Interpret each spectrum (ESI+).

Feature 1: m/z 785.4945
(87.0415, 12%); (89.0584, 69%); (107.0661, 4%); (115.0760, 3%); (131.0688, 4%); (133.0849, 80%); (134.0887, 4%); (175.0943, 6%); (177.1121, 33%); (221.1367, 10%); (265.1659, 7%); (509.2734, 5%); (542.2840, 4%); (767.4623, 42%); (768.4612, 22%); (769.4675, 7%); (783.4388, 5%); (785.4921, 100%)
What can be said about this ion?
Best ion formula, uncertain: C34H74NO18+. What was isolated is the M+1 isotope of that ion. tR 3.3 min.

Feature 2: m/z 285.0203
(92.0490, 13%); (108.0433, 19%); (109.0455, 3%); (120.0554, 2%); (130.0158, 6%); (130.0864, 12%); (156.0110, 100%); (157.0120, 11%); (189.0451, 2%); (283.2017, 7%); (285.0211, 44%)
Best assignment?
[M+H]+ of C10H9ClN4O2S, probably Sulfachloropyridazine, Nc1ccc(S(=O)(=O)Nc2ccc(Cl)nn2)cc1. Class: Benzene and substituted derivatives. tR 2.9 min.
Fragment ions: 285.0211: C10H10ClN4O2S+ precursor; 156.0110: C6H6NO2S+; 130.0158: C4H5ClN3+; 108.0433: C6H6NO+; 92.0490: C6H6N+
Possible structures for C10H9ClN4O2S [M+H]+ (probability): Sulfachloropyridazine, Nc1ccc(S(=O)(=O)Nc2ccc(Cl)nn2)cc1, p=89%; Sulfaclozine, Nc1ccc(S(=O)(=O)Nc2cncc(Cl)n2)cc1, p=4%; not listed, p=7%

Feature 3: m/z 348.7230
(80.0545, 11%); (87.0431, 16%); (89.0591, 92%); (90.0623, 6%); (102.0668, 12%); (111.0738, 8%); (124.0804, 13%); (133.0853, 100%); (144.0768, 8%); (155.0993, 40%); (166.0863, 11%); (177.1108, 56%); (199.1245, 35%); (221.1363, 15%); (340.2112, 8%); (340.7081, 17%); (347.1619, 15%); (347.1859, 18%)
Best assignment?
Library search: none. No confident formula. Low-mass fragments fit 89.0591 C4H9O2+, 87.0431 C4H7O2+. Commonly read as 89.0591 (polyethylene glycol unit), though other structures fit. tR 3.2 min.

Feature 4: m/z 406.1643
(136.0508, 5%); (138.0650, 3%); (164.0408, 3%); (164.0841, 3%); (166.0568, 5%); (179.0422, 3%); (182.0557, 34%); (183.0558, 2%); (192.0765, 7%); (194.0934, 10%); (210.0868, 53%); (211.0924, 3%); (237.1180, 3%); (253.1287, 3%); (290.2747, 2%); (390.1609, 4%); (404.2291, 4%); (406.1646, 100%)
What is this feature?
Best ion formula, uncertain: C19H25ClN5O3+. tR 3.1 min.
Fragment ions: 406.1646: C19H25ClN5O3+ precursor; 253.1287: C11H17N4O3+; 210.0868: C9H12N3O3+; 194.0934: C8H17ClNO2+; 192.0765: C9H10N3O2+; 182.0557: C7H8N3O3+; 164.0841: C7H15ClNO+; 138.0650: C6H8N3O+; 136.0508: C6H6N3O+
Possible structures for C19H24ClN5O3 [M+H]+ (probability): O=c1n(CCCN2CCN(c3cccc(Cl)c3)CC2)nc2n1C=CC(O)C2O, p=34%; not listed, p=66%

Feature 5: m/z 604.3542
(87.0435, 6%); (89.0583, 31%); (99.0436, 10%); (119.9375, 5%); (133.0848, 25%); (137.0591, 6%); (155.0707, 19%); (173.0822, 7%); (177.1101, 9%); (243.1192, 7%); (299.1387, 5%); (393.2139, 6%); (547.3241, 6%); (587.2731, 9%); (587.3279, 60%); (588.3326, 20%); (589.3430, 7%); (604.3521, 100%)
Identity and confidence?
Likely formula C26H50O14 ([M+NH4]+, ion C26H54NO14+). This scan alone may not settle the call. tR 3.0 min.
Fragment ions: 604.3521: C26H54NO14+ precursor; 587.3279: C26H51O14+; 173.0822: C11H11NO+•; 155.0707: C8H11O3+; 137.0591: C8H9O2+; 133.0848: C6H13O3+; 99.0436: C5H7O2+; 87.0435: C4H7O2+

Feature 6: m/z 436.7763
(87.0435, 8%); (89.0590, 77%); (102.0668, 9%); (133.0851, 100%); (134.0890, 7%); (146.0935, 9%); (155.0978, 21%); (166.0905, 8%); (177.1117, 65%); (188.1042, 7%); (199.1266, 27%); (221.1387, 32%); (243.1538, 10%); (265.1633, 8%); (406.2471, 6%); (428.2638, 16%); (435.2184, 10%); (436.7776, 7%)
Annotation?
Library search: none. No confident formula. Low-mass fragments fit 89.0590 C4H9O2+, 87.0435 C4H7O2+. Commonly read as 89.0590 (polyethylene glycol unit), though other structures fit. tR 3.4 min.

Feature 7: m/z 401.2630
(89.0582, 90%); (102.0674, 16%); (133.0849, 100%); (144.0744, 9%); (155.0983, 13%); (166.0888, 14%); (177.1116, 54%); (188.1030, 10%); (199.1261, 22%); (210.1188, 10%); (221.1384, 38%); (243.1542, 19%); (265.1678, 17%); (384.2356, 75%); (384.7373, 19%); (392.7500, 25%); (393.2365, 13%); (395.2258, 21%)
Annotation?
Best ion formula, uncertain: C20H37N2O6+. This scan alone may not settle the call. tR 3.3 min.
Fragment ions: 384.2356: C20H34NO6+; 265.1678: C15H23NO3+•; 221.1384: C10H21O5+; 133.0849: C6H13O3+

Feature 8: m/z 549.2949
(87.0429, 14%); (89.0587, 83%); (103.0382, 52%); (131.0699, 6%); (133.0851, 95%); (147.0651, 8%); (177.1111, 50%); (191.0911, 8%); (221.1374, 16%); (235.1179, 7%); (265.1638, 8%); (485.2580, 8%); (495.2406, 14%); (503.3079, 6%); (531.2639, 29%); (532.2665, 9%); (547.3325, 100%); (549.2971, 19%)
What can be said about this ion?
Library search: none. No confident formula. Low-mass fragments fit 103.0382 C4H7O3+, 89.0587 C4H9O2+, 87.0429 C4H7O2+. Commonly read as 89.0587 (polyethylene glycol unit), though other structures fit. tR 3.0 min.

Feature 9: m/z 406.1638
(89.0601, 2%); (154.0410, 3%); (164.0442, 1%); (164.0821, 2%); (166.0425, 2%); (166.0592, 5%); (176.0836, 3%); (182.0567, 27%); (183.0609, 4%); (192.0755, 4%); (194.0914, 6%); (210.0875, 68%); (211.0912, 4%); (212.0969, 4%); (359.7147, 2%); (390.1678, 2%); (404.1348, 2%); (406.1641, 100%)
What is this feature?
Best ion formula, uncertain: C19H25ClN5O3+. tR 3.0 min.
Fragment ions: 406.1641: C19H25ClN5O3+ precursor; 194.0914: C9H12N3O2+; 192.0755: C9H10N3O2+; 176.0836: C8H15ClNO+

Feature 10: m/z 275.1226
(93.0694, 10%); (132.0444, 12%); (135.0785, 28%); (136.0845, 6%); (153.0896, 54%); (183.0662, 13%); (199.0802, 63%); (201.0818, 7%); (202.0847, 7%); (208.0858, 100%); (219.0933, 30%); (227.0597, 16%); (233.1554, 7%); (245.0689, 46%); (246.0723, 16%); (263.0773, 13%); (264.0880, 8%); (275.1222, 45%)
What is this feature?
Probably not a sample metabolite as such: calcium adduct ion, CaC11H25NO2S+. tR 3.4 min.

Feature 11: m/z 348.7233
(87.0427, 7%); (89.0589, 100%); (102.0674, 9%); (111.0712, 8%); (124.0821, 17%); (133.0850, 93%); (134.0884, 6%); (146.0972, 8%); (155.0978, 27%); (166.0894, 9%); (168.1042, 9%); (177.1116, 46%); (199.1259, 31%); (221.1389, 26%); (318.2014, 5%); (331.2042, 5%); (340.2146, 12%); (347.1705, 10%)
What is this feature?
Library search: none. No confident formula. Low-mass fragments fit 146.0972 C10H12N+, 89.0589 C4H9O2+. Commonly read as 89.0589 (polyethylene glycol unit), though other structures fit. tR 3.2 min.

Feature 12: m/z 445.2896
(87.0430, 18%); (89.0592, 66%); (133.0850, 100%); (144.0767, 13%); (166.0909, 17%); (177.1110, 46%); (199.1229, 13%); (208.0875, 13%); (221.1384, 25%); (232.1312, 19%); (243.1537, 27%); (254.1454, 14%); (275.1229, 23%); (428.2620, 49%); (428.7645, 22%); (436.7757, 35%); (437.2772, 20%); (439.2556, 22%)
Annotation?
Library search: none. Candidate ion formulas, none certain: C22H41N2O7+, score 0.49. Precursor loses NH3 to 428.2620. Low-mass fragments fit 89.0592 C4H9O2+, 87.0430 C4H7O2+. Commonly read as 89.0592 (polyethylene glycol unit), though other structures fit. tR 3.4 min.

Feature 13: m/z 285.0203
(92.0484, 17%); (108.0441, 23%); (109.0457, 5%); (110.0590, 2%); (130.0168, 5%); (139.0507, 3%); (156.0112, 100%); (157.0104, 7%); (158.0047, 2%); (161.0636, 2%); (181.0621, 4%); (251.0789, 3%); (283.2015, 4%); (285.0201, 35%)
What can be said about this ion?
[M+H]+ of C10H9ClN4O2S, probably Sulfachloropyridazine, Nc1ccc(S(=O)(=O)Nc2ccc(Cl)nn2)cc1. Class: Benzene and substituted derivatives. tR 3.0 min.
Fragment ions: 285.0201: C10H10ClN4O2S+ precursor; 156.0112: C6H6NO2S+; 130.0168: C4H5ClN3+; 108.0441: C6H6NO+; 92.0484: C6H6N+
Possible structures for C10H9ClN4O2S [M+H]+ (probability): Sulfachloropyridazine, Nc1ccc(S(=O)(=O)Nc2ccc(Cl)nn2)cc1, p=89%; Sulfaclozine, Nc1ccc(S(=O)(=O)Nc2cncc(Cl)n2)cc1, p=4%; not listed, p=7%

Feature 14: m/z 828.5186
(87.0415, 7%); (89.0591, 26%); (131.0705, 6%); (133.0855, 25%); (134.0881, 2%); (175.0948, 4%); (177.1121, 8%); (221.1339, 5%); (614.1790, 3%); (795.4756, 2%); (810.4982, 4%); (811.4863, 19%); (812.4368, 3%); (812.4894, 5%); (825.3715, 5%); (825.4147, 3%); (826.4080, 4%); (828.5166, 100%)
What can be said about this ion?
[M+NH4]+ of C36H74O19; best candidate, uncertain: OCCOCCOCCOCCOCCOCCOCCOCCOCCOCCOCCOCCOCCOCCOCCOCCOCCOCCO. This scan alone may not settle the call. tR 3.4 min.
Fragment ions: 828.5166: C36H78NO19+ precursor; 811.4863: C36H75O19+; 133.0855: C6H13O3+; 131.0705: C6H11O3+; 89.0591: C4H9O2+
Possible structures for C36H74O19 [M+NH4]+ (probability): OCCOCCOCCOCCOCCOCCOCCOCCOCCOCCOCCOCCOCCOCCOCCOCCOCCOCCO, p=64%; not listed, p=36%

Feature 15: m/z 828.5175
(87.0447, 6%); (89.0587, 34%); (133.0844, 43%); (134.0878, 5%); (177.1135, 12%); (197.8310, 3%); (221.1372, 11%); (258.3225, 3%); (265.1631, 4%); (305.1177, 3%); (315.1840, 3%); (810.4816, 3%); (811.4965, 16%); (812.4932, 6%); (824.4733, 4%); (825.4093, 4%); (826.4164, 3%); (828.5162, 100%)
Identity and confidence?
Best ion formula, uncertain: C36H78NO19+. This scan alone may not settle the call. tR 3.4 min.

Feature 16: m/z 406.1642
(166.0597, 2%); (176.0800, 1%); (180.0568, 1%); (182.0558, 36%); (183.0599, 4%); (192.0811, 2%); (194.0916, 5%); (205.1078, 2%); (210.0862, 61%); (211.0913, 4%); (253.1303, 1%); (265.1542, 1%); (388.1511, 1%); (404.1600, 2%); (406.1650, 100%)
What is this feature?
Best ion formula, uncertain: C19H25ClN5O3+. tR 3.0 min.
Fragment ions: 406.1650: C19H25ClN5O3+ precursor; 210.0862: C9H12N3O3+; 194.0916: C9H12N3O2+; 182.0558: C7H8N3O3+

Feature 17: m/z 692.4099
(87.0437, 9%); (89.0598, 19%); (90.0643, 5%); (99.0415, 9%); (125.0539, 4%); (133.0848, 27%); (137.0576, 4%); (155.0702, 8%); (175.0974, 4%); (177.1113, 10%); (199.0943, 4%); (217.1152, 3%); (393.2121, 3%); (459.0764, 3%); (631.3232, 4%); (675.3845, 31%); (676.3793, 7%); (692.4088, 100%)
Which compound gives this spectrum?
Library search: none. Candidate ion formulas, none certain: C34H59N3NaO10+, score 0.27. Precursor loses NH3 to 675.3845. Low-mass fragments fit 155.0702 C8H11O3+, 89.0598 C4H9O2+, 87.0437 C4H7O2+. Commonly read as 89.0598 (polyethylene glycol unit), though other structures fit. tR 3.1 min.

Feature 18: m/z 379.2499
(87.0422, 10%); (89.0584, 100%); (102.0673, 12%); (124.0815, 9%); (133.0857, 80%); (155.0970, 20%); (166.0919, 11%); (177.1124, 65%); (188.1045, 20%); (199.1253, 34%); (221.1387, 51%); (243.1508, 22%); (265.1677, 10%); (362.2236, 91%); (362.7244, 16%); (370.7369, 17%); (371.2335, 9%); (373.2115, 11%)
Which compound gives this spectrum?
Best ion formula, uncertain: C22H35O5+. This scan alone may not settle the call. tR 3.3 min.

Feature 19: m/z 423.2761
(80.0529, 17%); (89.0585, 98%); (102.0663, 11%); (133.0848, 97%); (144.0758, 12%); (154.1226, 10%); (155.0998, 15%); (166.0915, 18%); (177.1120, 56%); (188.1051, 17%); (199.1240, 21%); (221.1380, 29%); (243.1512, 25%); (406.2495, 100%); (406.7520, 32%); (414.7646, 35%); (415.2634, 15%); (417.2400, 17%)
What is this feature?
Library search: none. No confident formula. Precursor loses NH3 to 406.2495. Low-mass fragments fit 154.1226 C9H16NO+, 144.0758 C5H10N3O2+. tR 3.4 min.

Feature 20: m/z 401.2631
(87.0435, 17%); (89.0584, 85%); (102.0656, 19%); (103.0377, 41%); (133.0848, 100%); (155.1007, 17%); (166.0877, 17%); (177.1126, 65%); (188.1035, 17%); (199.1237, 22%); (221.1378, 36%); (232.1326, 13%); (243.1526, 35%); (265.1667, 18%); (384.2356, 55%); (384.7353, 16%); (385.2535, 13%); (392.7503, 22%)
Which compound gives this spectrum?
Best ion formula, uncertain: C20H37N2O6+. This scan alone may not settle the call. tR 3.3 min.
Fragment ions: 384.2356: C20H34NO6+; 265.1667: C15H23NO3+•; 221.1378: C10H21O5+; 199.1237: C13H15N2+; 133.0848: C6H13O3+; 103.0377: C4H7O3+; 87.0435: C4H7O2+

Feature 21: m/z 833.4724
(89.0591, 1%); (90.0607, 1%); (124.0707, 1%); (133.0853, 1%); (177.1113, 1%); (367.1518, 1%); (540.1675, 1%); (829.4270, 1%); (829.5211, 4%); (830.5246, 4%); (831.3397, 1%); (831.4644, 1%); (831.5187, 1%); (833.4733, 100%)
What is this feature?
Best ion formula, uncertain: C36H74NaO19+. This ion alone may not settle the call. tR 3.4 min.

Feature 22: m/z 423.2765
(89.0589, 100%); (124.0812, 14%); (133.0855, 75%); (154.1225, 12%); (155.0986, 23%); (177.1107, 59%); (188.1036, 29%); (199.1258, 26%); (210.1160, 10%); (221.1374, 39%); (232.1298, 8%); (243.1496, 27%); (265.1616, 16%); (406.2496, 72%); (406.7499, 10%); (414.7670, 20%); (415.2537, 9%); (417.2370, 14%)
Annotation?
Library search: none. No confident formula. Precursor loses NH3 to 406.2496. Low-mass fragments fit 89.0589 C4H9O2+. Commonly read as 89.0589 (polyethylene glycol unit), though other structures fit. tR 3.4 min.

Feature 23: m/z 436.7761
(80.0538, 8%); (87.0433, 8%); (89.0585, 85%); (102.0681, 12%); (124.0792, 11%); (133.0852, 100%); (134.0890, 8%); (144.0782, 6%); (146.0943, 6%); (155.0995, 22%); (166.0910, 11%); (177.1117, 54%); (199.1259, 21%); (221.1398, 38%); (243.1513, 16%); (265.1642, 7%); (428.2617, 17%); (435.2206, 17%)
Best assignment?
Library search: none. No confident formula. Low-mass fragments fit 89.0585 C4H9O2+, 87.0433 C4H7O2+. Commonly read as 89.0585 (polyethylene glycol unit), though other structures fit. tR 3.4 min.

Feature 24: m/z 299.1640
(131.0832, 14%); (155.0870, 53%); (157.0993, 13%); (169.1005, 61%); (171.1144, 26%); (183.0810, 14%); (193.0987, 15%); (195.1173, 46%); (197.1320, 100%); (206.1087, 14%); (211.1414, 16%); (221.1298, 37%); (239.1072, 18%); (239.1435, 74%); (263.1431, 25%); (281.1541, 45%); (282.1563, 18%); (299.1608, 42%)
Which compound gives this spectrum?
Likely formula C19H22O3 ([M+H]+, ion C19H23O3+). tR 3.3 min.
Fragment ions: 299.1608: C19H23O3+ precursor; 281.1541: C19H21O2+; 263.1431: C19H19O+; 239.1435: C17H19O+; 239.1072: C16H15O2+; 206.1087: C16H14+•; 197.1320: C15H17+; 195.1173: C15H15+; 183.0810: C13H11O+; 169.1005: C13H13+
Possible structures (probability): Cc1ccc2c(c1)C=CC(C)C2CCC1CC(=O)CC(=O)O1 as [M+H]+ (in silico), p=9%; Cc1ccc2c(c1)C=CC(CO)C2CCC1CC(O)CC(=O)O1 as [M+H-H2O]+, p=5%; not listed, p=86%

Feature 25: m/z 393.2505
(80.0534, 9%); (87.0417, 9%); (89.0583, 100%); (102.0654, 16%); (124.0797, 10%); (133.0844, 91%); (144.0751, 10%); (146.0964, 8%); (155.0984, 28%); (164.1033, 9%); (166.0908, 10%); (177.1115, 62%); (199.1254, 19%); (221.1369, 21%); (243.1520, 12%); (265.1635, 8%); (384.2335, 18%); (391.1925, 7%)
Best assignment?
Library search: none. No confident formula. Low-mass fragments fit 146.0964 C10H12N+, 102.0654 C3H8N3O+. tR 3.3 min.

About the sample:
Sample origin: Homo sapiens
Acquired on: maXis
Study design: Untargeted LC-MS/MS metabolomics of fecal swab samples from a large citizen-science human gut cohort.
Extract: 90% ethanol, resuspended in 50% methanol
Material: feces
Project: AmericanGut3K dataset
